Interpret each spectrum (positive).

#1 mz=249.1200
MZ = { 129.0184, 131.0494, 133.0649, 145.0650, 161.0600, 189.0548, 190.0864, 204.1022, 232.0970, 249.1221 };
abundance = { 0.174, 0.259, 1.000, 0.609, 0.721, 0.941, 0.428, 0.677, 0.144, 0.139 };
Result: No formula scored well. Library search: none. Eluted at 5.0 min.

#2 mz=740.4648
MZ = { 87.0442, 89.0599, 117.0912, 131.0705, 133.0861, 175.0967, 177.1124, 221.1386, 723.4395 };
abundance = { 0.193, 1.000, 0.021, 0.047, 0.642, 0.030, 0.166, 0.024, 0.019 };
ann = ["C4H7O2+", "C4H9O2+ (*CCOCCO)", "", "C6H11O3+", "C6H13O3+ (*CCOCCOCCO)", "", "C8H17O4+ (*CCOCCOCCOCCO)", "", ""]
Result: [M+NH4]+ of C32H66O17, probably HO-PEG16-OH, OCCOCCOCCOCCOCCOCCOCCOCCOCCOCCOCCOCCOCCOCCOCCOCCO. Class: Organooxygen compounds. Eluted at 5.0 min.
Structure candidates for C32H66O17 [M+NH4]+, most likely first: HO-PEG16-OH, OCCOCCOCCOCCOCCOCCOCCOCCOCCOCCOCCOCCOCCOCCOCCOCCO 84%; none of these 16%

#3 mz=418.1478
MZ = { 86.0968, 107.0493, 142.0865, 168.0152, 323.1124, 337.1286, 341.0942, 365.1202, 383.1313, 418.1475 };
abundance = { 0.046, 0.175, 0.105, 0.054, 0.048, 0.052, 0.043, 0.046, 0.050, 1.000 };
ann = ["C5H12N+", "C7H7O+", "C7H12NO2+", "", "C16H19O7+ (C3H6NNaO lost)", "C17H21O7+ (C2H4NNaO lost)", "", "C16H22NaO8+ (C3H3N lost)", "", "C19H25NNaO8+ (precursor)"]
Result: C19H25NNaO8+; most likely C19H25NO8 as [M+Na]+. No structure assigned. Another ion of the same compound would help confirm this. Eluted at 5.0 min.

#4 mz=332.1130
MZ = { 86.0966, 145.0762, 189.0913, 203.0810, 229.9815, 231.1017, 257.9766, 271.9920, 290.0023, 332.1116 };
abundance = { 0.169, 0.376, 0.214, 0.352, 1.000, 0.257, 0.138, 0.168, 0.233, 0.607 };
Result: Best ion formula, uncertain: C17H18NO6+. Another ion of the same compound would help confirm this. Some main peaks are unassigned, so the spectrum may be mixed. Eluted at 5.0 min.

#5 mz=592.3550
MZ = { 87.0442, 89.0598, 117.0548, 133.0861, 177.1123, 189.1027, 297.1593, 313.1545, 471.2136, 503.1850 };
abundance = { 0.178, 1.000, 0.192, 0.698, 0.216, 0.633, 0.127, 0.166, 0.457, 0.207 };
ann = ["C4H7O2+", "C4H9O2+", "C5H9O3+", "C6H13O3+", "C8H17O4+", "", "", "", "", ""]
Result: C25H54NO14+; most likely C25H50O14 as [M+NH4]+. No structure assigned. Class: Carboxylic acids and derivatives. A better scan would help confirm this. Eluted at 5.0 min.
Structure candidates for C25H50O14 [M+NH4]+, most likely first: O=C(O)CCOCCOCCOCCOCCOCCOCCOCCOCCOCCOCCOCCO 10%; O=COCCOCCOCCOCCOCCOCCOCCOCCOCCOCCOCCOCCO (in silico) 9%; COC(=O)COCCOCCOCCOCCOCCOCCOCCOCCOCCOCCOCCO 7%; none of these 74%

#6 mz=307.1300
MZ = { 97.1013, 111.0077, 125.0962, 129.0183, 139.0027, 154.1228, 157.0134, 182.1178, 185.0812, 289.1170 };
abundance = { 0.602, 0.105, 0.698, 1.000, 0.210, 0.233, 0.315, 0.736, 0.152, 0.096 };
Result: Ranked ion formulas (unconfirmed): C15H19N2O5+, score 0.75. Top candidate: [M+H]+ of C15H18N2O5. If C15H19N2O5+: main product ions: 185.0812 C9H13O4+, 182.1178 C10H16NO2+, 157.0134 C6H5O5+, 154.1228 C9H16NO+, 129.0183 C5H5O4+, 125.0962 C8H13O+, 111.0077 C5H3O3+, 97.1013 C7H13+. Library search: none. Eluted at 5.0 min.

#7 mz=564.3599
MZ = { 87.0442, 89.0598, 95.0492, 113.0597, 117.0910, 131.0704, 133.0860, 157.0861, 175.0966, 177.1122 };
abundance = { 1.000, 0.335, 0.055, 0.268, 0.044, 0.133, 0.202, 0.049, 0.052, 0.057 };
ann = ["C4H7O2+", "C4H9O2+ (*CCOCCO)", "C6H7O+", "C6H9O2+", "C6H13O2+", "C6H11O3+", "C6H13O3+ (*CCOCCOCCO)", "C8H13O3+", "C8H15O4+", "C8H17O4+ (*CCOCCOCCOCCO)"]
Result: [M+NH4]+ of C24H50O13, probably dodecaethylene glycol, OCCOCCOCCOCCOCCOCCOCCOCCOCCOCCOCCOCCO. Class: Organooxygen compounds. Eluted at 5.1 min.
Structure candidates for C24H50O13 [M+NH4]+, most likely first: dodecaethylene glycol, OCCOCCOCCOCCOCCOCCOCCOCCOCCOCCOCCOCCO 86%; none of these 14%

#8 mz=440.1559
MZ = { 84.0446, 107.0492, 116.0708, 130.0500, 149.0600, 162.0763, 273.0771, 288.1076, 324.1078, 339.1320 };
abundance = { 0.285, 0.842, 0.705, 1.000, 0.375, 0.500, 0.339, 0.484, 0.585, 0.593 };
ann = ["C4H6NO+", "C7H7O+", "C5H10NO2+", "C5H8NO3+", "C9H9O2+", "C6H12NO4+", "C15H13O5+", "C12H18NO7+", "C15H18NO7+", "C16H21NO7+•"]
Result: C20H26NO10+; most likely C20H25NO10 as [M+H]+. No structure assigned. Eluted at 5.1 min.

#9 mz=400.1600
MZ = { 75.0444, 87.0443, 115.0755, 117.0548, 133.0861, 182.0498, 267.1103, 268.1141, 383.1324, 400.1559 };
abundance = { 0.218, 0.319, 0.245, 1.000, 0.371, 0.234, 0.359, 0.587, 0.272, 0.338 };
ann = ["C3H7O2+", "C4H7O2+", "C6H11O2+", "C5H9O3+", "C6H13O3+", "", "C13H17NO5+•", "", "", ""]
Result: Composition C18H26NO9+; not identified further. A better scan would help confirm this. Eluted at 5.1 min.

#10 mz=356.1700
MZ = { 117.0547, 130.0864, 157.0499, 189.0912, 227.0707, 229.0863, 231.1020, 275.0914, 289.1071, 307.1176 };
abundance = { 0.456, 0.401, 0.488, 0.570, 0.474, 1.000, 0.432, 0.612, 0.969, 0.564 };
ann = ["C5H9O3+", "", "C7H9O4+", "C12H13O2+", "C14H11O3+", "C14H13O3+", "C14H15O3+", "C15H15O5+ (C2H11NO2 lost)", "C16H17O5+ (CH9NO2 lost)", "C16H19O6+ (CH7NO lost)"]
Result: Best ion formula, uncertain: C17H26NO7+. Eluted at 5.1 min.

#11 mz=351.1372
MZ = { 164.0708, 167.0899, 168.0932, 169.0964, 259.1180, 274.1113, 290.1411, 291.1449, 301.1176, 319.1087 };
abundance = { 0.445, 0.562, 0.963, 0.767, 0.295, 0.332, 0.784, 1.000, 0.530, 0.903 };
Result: No formula scored well. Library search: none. Eluted at 5.1 min.

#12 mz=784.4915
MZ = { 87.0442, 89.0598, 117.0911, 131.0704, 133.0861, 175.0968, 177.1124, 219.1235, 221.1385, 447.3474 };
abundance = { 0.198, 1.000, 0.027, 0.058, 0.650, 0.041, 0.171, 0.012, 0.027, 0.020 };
ann = ["C4H7O2+", "C4H9O2+ (*CCOCCO)", "", "C6H11O3+", "C6H13O3+ (*CCOCCOCCO)", "C8H15O4+", "C8H17O4+ (*CCOCCOCCOCCO)", "", "", ""]
Result: [M+NH4]+ of C34H70O18, probably HO-PEG17-OH, OCCOCCOCCOCCOCCOCCOCCOCCOCCOCCOCCOCCOCCOCCOCCOCCOCCO. Class: Organooxygen compounds. Eluted at 5.1 min.
Structure candidates for C34H70O18 [M+NH4]+, most likely first: HO-PEG17-OH, OCCOCCOCCOCCOCCOCCOCCOCCOCCOCCOCCOCCOCCOCCOCCOCCOCCO 87%; none of these 13%

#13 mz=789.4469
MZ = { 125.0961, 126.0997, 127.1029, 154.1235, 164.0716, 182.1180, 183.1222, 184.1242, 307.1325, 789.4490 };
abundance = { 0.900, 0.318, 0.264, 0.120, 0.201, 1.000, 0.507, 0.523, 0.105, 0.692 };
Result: Best ion formula, uncertain: C34H70NaO18+. Another ion of the same compound would help confirm this. Some main peaks are unassigned, so the spectrum may be mixed. Eluted at 5.1 min.

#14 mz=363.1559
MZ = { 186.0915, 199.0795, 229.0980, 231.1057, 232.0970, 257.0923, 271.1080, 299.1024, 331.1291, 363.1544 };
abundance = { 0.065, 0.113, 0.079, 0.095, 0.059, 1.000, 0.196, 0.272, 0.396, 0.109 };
ann = ["C12H12NO+", "", "C13H13N2O2+", "", "C13H14NO3+", "C14H13N2O3+", "C15H15N2O3+ (C3H8O3 lost)", "C16H15N2O4+ (C2H8O2 lost)", "C17H19N2O5+ (CH4O lost)", "C18H23N2O6+ (precursor)"]
Result: C18H23N2O6+; most likely C18H22N2O6 as [M+H]+. No structure assigned. Eluted at 5.1 min.

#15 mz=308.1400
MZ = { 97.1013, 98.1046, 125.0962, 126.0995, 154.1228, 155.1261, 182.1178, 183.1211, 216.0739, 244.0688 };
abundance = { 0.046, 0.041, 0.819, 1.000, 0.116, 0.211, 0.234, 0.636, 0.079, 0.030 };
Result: By mass alone: 154.1228 C9H16NO+, 125.0962 C8H13O+. No formula scored well. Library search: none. Eluted at 5.1 min.

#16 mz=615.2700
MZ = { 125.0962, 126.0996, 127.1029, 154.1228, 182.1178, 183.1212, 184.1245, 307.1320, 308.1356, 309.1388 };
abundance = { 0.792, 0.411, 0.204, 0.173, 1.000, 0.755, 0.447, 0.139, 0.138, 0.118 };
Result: By mass alone: 154.1228 C9H16NO+, 125.0962 C8H13O+. No formula scored well. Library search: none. Eluted at 5.2 min.

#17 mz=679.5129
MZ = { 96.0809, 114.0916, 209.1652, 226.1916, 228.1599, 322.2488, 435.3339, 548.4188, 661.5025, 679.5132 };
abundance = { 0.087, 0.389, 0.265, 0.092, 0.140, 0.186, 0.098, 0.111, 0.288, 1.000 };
ann = ["C6H10N+", "C6H12NO+", "C12H21N2O+", "C12H24N3O+", "C12H22NO3+", "C18H32N3O2+", "C24H43N4O3+", "C30H54N5O4+", "C36H65N6O5+ (H2O lost)", "C36H67N6O6+ (precursor)"]
Result: Best ion formula, uncertain: C36H67N6O6+. A better scan would help confirm this. Eluted at 5.2 min.

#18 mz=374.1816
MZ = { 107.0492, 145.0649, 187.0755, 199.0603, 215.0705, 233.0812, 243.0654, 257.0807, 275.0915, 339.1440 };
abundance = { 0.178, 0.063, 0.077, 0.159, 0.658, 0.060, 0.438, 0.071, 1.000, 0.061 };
ann = ["C7H7O+", "C10H9O+", "C12H11O2+", "C9H11O5+", "", "", "C14H11O4+", "C15H13O4+", "C15H15O5+ (C2H13NO3 lost)", "C17H23O7+ (H2O + NH3 lost)"]
Result: C17H28NO8+; most likely C17H24O8 as [M+NH4]+. No structure assigned. Eluted at 5.2 min.

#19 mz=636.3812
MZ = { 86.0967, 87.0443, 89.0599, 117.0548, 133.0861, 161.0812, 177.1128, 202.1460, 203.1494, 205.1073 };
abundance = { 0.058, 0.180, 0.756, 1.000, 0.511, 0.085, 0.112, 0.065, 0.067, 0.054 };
ann = ["", "C4H7O2+", "C4H9O2+ (*CCOCCO)", "C5H9O3+", "C6H13O3+ (*CCOCCOCCO)", "C7H13O4+", "C8H17O4+ (*CCOCCOCCOCCO)", "", "", "C9H17O5+"]
Result: [M+NH4]+ of C27H54O15, probably COC(=O)COCCOCCOCCOCCOCCOCCOCCOCCOCCOCCOCCOCCO. Class: Carboxylic acids and derivatives. Eluted at 5.2 min.
Structure candidates for C27H54O15 [M+NH4]+, most likely first: COC(=O)COCCOCCOCCOCCOCCOCCOCCOCCOCCOCCOCCOCCO 71%; O=C(O)CCOCCOCCOCCOCCOCCOCCOCCOCCOCCOCCOCCOCCO 6%; none of these 23%

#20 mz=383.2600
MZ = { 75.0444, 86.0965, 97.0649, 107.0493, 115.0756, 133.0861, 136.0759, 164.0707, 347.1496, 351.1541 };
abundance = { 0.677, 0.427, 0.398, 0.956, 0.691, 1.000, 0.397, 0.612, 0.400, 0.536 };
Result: By mass alone: 136.0759 C8H10NO+, 133.0861 C6H13O3+, 115.0756 C6H11O2+, 107.0493 C7H7O+, 97.0649 C6H9O+, 86.0965 C5H12N+, 75.0444 C3H7O2+. Often a marker: 136.0759 (tyrosine immonium), 133.0861 (polyethylene glycol unit), 86.0965 (leucine or isoleucine immonium); isomers are possible. No formula scored well. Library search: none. Eluted at 5.2 min.

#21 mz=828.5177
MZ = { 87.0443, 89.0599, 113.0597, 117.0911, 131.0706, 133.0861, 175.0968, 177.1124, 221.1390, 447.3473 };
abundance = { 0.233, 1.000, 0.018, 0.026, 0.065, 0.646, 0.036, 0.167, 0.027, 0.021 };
ann = ["C4H7O2+", "C4H9O2+ (*CCOCCO)", "", "", "C6H11O3+", "C6H13O3+ (*CCOCCOCCO)", "", "C8H17O4+ (*CCOCCOCCOCCO)", "", ""]
Result: [M+NH4]+ of C36H74O19, probably OCCOCCOCCOCCOCCOCCOCCOCCOCCOCCOCCOCCOCCOCCOCCOCCOCCOCCO. Class: Organooxygen compounds. Eluted at 5.2 min.
Structure candidates for C36H74O19 [M+NH4]+, most likely first: OCCOCCOCCOCCOCCOCCOCCOCCOCCOCCOCCOCCOCCOCCOCCOCCOCCOCCO 70%; none of these 30%

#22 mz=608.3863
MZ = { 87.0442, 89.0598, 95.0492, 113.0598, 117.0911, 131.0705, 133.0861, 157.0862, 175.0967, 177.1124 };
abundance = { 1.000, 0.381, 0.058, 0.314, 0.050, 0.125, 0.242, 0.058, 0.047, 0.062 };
ann = ["C4H7O2+", "C4H9O2+ (*CCOCCO)", "C6H7O+", "C6H9O2+", "C6H13O2+", "C6H11O3+", "C6H13O3+ (*CCOCCOCCO)", "C8H13O3+", "C8H15O4+", "C8H17O4+ (*CCOCCOCCOCCO)"]
Result: [M+NH4]+ of C26H54O14, probably HO-PEG13-OH, OCCOCCOCCOCCOCCOCCOCCOCCOCCOCCOCCOCCOCCO. Class: Organooxygen compounds. Eluted at 5.2 min.
Structure candidates for C26H54O14 [M+NH4]+, most likely first: HO-PEG13-OH, OCCOCCOCCOCCOCCOCCOCCOCCOCCOCCOCCOCCOCCO 79%; none of these 21%

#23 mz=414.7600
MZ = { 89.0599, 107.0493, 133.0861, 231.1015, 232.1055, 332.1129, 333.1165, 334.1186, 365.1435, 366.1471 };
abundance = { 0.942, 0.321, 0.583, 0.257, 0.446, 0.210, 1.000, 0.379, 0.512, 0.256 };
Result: By mass alone: 133.0861 C6H13O3+, 107.0493 C7H7O+, 89.0599 C4H9O2+. Often a marker: 133.0861 (polyethylene glycol unit), 89.0599 (polyethylene glycol unit); isomers are possible. No formula scored well. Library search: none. Eluted at 5.2 min.

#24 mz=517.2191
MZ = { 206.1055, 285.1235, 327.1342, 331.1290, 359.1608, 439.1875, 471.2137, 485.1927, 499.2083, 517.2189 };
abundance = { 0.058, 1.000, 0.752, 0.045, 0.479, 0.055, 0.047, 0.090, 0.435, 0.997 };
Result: Neutral losses: H2O to 499.2083. Ranked ion formulas (unconfirmed): C26H33N2O9+, score 0.74; C27H37N2O4S2+, score 0.14. Top candidate: [M+H]+ of C26H32N2O9. If C26H33N2O9+: fragment formulas: 499.2083 C26H31N2O8+, 485.1927 C25H29N2O8+, 471.2137 C25H31N2O7+, 439.1875 C24H27N2O6+, 359.1608 C19H23N2O5+, 331.1290 C17H19N2O5+, 327.1342 C18H19N2O4+, 285.1235 C16H17N2O3+. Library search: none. Eluted at 5.2 min.

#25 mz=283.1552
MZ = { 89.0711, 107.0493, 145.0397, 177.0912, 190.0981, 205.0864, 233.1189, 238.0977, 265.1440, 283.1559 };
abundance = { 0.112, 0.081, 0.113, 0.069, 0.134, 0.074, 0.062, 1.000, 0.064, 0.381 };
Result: Probably not a sample metabolite as such: calcium adduct ion, CaC10H26N3O2Na+. Eluted at 5.2 min.

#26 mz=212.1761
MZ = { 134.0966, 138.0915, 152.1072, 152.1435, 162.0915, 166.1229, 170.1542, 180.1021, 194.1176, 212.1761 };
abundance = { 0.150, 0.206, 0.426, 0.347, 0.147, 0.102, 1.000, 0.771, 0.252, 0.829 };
ann = ["C9H12N+ (C2H10N2O lost)", "C8H12NO+ (C3H10N2 lost)", "C9H14NO+ (C2H8N2 lost)", "C10H18N+ (CH4N2O lost)", "", "C10H16NO+ (CH6N2 lost)", "C10H20NO+ (CH2N2 lost)", "", "", "C11H22N3O+ (precursor)"]
Result: Best ion formula, uncertain: C11H22N3O+. Eluted at 5.2 min.

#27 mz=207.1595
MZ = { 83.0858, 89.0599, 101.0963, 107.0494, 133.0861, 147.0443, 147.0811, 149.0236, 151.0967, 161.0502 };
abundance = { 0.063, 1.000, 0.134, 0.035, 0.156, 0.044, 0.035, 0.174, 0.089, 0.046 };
ann = ["C6H11+", "C4H9O2+", "C6H13O+", "", "C6H13O3+ (C4H10O lost)", "", "", "", "C6H15O4+ (C4H8 lost)", ""]
Result: Tentatively Triethylene glycol monobutyl ether, CCCCOCCOCCOCCO or a related isomer (C10H22O4, [M+H]+). Class: Organooxygen compounds. Eluted at 5.3 min.

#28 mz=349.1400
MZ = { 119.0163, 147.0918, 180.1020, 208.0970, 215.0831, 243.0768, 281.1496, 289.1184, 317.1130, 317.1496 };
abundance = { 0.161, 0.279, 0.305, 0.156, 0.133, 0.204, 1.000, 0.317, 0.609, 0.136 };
ann = ["", "C9H11N2+", "C10H14NO2+", "C11H14NO3+", "", "C13H11N2O3+", "", "C15H17N2O4+ (C2H4O2 lost)", "C16H17N2O5+ (CH4O lost)", ""]
Result: C17H21N2O6+; most likely C17H20N2O6 as [M+H]+. No structure assigned. Eluted at 5.3 min.

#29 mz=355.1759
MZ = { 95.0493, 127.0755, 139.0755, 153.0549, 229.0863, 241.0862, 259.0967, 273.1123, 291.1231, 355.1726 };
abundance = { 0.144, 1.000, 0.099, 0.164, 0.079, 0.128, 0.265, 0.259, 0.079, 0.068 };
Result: Reads as metal adduct ion. Eluted at 5.3 min.

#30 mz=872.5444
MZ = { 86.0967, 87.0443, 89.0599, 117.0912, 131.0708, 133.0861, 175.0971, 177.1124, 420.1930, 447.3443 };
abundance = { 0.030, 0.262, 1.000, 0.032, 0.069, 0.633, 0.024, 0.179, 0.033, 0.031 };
ann = ["", "C4H7O2+", "C4H9O2+ (*CCOCCO)", "", "C6H11O3+", "C6H13O3+ (*CCOCCOCCO)", "", "C8H17O4+ (*CCOCCOCCOCCO)", "", ""]
Result: [M+NH4]+ of C38H78O20, probably OCCOCCOCCOCCOCCOCCOCCOCCOCCOCCOCCOCCOCCOCCOCCOCCOCCOCCOCCO. Eluted at 5.3 min.
Structure candidates for C38H78O20 [M+NH4]+, most likely first: OCCOCCOCCOCCOCCOCCOCCOCCOCCOCCOCCOCCOCCOCCOCCOCCOCCOCCOCCO 73%; none of these 27%

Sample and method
Source given for the study: environmental samples
Mass spectrometer: Q Exactive
This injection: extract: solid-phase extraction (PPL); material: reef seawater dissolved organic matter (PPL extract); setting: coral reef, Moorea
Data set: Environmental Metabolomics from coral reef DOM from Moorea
